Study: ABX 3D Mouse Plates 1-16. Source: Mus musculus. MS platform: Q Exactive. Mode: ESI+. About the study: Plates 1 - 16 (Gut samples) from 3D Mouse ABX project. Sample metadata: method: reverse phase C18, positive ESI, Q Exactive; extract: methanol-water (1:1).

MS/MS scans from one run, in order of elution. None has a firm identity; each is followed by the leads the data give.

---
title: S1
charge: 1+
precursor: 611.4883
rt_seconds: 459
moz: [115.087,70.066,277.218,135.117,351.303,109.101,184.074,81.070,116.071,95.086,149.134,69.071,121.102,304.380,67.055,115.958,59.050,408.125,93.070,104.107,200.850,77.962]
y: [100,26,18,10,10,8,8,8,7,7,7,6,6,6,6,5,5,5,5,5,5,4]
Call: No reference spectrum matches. No formula scored well. Small ions: 135.117 C10H15+, 121.102 C9H13+, 116.071 C5H10NO2+, 115.087 C5H11N2O+, 109.101 C8H13+, 95.086 C7H11+, 81.070 C6H9+, 70.066 C4H8N+, 69.071 C5H9+, 67.055 C5H7+, 59.050 C3H7O+. Often a marker: 70.066 (proline immonium); isomers are possible.

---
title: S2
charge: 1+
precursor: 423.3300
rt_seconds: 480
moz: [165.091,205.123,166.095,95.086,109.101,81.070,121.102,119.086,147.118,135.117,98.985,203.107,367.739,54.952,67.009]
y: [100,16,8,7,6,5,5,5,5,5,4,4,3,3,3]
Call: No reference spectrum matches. Tentative formulas, best first: C22H47O7+, score 0.15. Small ions: 121.102 C9H13+, 109.101 C8H13+, 95.086 C7H11+, 81.070 C6H9+.

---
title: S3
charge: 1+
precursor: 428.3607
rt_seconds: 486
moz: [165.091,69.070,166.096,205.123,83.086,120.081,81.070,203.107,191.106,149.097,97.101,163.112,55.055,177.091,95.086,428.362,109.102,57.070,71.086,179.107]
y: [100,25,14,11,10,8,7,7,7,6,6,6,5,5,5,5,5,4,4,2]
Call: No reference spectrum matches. No formula scored well. Small ions: 163.112 C11H15O+, 149.097 C10H13O+, 120.081 C8H10N+, 97.101 C7H13+, 95.086 C7H11+, 83.086 C6H11+, 81.070 C6H9+, 69.070 C5H9+, 55.055 C4H7+.

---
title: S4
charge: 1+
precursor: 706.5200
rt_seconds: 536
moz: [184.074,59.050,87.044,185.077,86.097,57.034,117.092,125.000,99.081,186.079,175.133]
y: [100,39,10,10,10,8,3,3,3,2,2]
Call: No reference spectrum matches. No formula scored well. Small ions: 87.044 C4H7O2+, 86.097 C5H12N+, 59.050 C3H7O+, 57.034 C3H5O+.
